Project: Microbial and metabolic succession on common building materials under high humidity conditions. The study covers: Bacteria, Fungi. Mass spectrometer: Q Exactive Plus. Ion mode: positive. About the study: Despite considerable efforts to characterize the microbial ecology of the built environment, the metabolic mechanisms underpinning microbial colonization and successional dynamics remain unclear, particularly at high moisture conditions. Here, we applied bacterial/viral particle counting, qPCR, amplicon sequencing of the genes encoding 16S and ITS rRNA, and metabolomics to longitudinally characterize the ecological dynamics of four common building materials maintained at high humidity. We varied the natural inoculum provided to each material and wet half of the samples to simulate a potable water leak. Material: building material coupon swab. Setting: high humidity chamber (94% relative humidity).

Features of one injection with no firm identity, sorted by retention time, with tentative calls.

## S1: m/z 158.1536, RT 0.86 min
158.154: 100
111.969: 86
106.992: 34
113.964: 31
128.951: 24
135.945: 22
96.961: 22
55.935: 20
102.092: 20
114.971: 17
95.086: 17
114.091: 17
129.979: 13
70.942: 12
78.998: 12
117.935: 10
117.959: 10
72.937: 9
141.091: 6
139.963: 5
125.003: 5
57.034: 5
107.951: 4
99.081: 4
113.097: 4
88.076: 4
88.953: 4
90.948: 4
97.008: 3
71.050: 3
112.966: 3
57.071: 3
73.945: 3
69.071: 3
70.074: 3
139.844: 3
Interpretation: Ion formula probably C9H20NO+. Much of the strong signal is not assigned to this ion.

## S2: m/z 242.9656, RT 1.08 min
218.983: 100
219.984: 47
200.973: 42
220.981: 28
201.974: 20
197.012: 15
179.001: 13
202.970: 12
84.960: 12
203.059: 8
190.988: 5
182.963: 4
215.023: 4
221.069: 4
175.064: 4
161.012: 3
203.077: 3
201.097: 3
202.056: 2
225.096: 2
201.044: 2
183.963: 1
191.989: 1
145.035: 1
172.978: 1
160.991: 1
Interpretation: Likely inorganic or metal-containing ion. Estimated probability 0.65.

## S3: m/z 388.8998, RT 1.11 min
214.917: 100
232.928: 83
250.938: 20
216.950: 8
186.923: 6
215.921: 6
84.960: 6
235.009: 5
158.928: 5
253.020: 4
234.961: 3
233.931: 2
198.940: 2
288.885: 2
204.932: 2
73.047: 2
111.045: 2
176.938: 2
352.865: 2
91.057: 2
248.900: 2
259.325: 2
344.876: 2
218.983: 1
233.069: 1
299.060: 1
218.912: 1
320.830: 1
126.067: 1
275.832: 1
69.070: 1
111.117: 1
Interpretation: Likely inorganic or metal-containing ion. Estimated probability 0.65.

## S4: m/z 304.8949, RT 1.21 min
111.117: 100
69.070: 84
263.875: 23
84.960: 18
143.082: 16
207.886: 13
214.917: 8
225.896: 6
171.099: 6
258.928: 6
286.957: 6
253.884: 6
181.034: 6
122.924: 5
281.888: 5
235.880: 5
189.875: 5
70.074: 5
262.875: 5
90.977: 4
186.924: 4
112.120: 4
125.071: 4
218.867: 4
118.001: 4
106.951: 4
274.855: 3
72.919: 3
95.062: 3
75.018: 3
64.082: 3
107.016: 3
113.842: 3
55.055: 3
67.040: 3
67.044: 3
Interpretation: Likely inorganic or metal-containing ion. This scan alone may not settle the call. Estimated probability 0.78.

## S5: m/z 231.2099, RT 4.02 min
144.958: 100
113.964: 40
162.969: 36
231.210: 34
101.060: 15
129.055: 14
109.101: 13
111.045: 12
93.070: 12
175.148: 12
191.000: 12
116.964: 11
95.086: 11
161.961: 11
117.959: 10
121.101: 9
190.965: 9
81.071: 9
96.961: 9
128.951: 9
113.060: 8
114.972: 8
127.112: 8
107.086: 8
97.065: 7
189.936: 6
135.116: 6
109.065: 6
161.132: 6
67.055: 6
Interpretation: Ion formula probably C17H27+. This spectrum alone may not be enough to confirm it. Much of the strong signal is not assigned to this ion.

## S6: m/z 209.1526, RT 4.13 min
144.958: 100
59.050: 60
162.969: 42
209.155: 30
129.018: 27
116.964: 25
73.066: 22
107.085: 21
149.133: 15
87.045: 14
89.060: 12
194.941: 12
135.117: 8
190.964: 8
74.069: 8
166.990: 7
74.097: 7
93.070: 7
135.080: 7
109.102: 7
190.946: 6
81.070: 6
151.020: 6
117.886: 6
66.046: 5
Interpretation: Ion formula probably C13H21O2+. Much of the strong signal is not assigned to this ion.

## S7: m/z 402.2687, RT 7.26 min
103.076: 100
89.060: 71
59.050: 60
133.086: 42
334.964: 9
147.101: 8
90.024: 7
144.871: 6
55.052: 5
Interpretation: [M+NH4]+ of C17H36O9; best candidate, uncertain: COCCOCCOCCOCCOCCOCCOCCOCCO. Likely class: Organooxygen compounds. Estimated probability 0.68.
Annotated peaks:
  m/z 147.101 C7H15O3+
  m/z 133.086 C6H13O3+
  m/z 103.076 C5H11O2+
  m/z 89.060 C4H9O2+
  m/z 59.050 C3H7O+
Candidates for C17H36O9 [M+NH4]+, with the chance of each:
  COCCOCCOCCOCCOCCOCCOCCOCCO 68%
  other 32%

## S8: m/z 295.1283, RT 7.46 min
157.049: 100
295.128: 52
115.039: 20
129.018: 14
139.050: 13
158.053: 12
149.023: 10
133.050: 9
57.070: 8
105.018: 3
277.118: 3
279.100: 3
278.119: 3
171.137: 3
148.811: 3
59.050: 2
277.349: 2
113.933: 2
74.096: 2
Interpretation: Candidate ion formulas, none certain: C14H19N2O5+ (score 0.69, explains 77%); C12H24O6P+ (score 0.31, explains 68%). If right, neutral C14H18N2O5, [M+H]+. Under C14H19N2O5+: peaks explained: 157.049 C7H9O4+, 149.023 C8H5O3+, 139.050 C6H7N2O2+, 133.050 C5H9O4+, 129.018 C5H5O4+, 115.039 C5H7O3+, 57.070 C4H9+. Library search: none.

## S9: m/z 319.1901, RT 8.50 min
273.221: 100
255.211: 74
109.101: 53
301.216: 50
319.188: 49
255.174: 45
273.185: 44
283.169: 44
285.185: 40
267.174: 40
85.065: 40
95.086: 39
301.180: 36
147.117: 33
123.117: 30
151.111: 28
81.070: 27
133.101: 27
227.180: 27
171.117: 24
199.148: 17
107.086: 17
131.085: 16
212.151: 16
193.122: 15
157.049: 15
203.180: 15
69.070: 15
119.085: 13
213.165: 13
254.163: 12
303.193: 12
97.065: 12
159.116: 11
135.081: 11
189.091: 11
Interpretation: Ion formula probably C19H27O4+. Estimated probability 0.88.
Annotated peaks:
  m/z 319.188 C19H27O4+ precursor
  m/z 301.180 C19H25O3+ (H2O lost)
  m/z 283.169 C19H23O2+ (2 H2O lost)
  m/z 273.185 C18H25O2+ (CH2O2 lost)
  m/z 255.174 C18H23O+ (CH2O2 + H2O lost)
  m/z 227.180 C17H23+ (C2H4O4 lost)
  m/z 203.180 C15H23+
  m/z 199.148 C15H19+
  m/z 193.122 C12H17O2+
  m/z 189.091 C12H13O2+
  m/z 171.117 C13H15+
  m/z 159.116 C12H15+
  m/z 157.049 C7H9O4+
  m/z 151.111 C10H15O+
  m/z 147.117 C11H15+
  m/z 135.081 C9H11O+
  m/z 133.101 C10H13+
  m/z 131.085 C10H11+
  m/z 123.117 C9H15+
  m/z 119.085 C9H11+
  m/z 109.101 C8H13+
  m/z 107.086 C8H11+
  m/z 97.065 C6H9O+
  m/z 95.086 C7H11+
  m/z 85.065 C5H9O+
  m/z 81.070 C6H9+
  m/z 69.070 C5H9+

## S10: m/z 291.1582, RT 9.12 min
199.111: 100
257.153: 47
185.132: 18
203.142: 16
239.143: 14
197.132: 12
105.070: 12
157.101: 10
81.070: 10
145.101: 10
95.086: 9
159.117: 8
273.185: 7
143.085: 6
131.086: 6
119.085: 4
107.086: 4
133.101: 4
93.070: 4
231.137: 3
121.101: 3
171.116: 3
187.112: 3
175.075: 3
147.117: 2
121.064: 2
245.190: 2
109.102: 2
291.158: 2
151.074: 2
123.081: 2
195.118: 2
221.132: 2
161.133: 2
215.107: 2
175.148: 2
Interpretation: Likely formula C17H22O4 ([M+H]+, ion C17H23O4+). Estimated probability 0.72.
Annotated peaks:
  m/z 291.158 C17H23O4+ precursor
  m/z 203.142 C14H19O+ (C3H4O3 lost)
  m/z 199.111 C14H15O+ (C3H8O3 lost)
  m/z 197.132 C15H17+ (C2H6O4 lost)
  m/z 185.132 C14H17+
  m/z 159.117 C12H15+
  m/z 157.101 C12H13+
  m/z 145.101 C11H13+
  m/z 143.085 C11H11+
  m/z 131.086 C10H11+
  m/z 119.085 C9H11+
  m/z 105.070 C8H9+
  m/z 95.086 C7H11+
  m/z 81.070 C6H9+

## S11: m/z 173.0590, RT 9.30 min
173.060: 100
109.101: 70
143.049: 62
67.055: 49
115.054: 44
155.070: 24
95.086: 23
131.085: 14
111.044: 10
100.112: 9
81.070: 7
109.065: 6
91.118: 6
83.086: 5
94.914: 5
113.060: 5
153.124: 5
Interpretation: Ion formula probably C11H9O2+.

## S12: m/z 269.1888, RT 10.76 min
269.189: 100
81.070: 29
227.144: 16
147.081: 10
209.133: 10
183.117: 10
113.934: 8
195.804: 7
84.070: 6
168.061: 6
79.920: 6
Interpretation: Likely formula C19H26O2 ([M+H-H2O]+, ion C19H25O+). This scan alone may not settle the call. Estimated probability 0.70.
Annotated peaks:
  m/z 269.189 C19H25O+ precursor
  m/z 227.144 C16H19O+ (C3H6 lost)
  m/z 183.117 C14H15+ (C5H10O lost)
  m/z 147.081 C10H11O+
  m/z 81.070 C6H9+

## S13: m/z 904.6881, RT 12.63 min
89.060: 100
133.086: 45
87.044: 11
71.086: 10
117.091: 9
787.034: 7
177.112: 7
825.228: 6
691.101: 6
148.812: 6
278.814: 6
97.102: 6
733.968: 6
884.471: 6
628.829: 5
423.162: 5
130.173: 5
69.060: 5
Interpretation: Likely formula C46H94O15 ([M+NH4]+, ion C46H98NO15+). Estimated probability 0.89.
Annotated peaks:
  m/z 177.112 C8H17O4+
  m/z 133.086 C6H13O3+
  m/z 117.091 C6H13O2+
  m/z 97.102 C7H13+
  m/z 89.060 C4H9O2+
  m/z 87.044 C4H7O2+
  m/z 71.086 C5H11+
Candidates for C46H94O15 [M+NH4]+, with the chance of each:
  CCCCCCCCCCCCCCCCCCOCCOCCOCCOCCOCCOCCOCCOCCOCCOCCOCCOCCOCCOCCO 49%
  other 51%
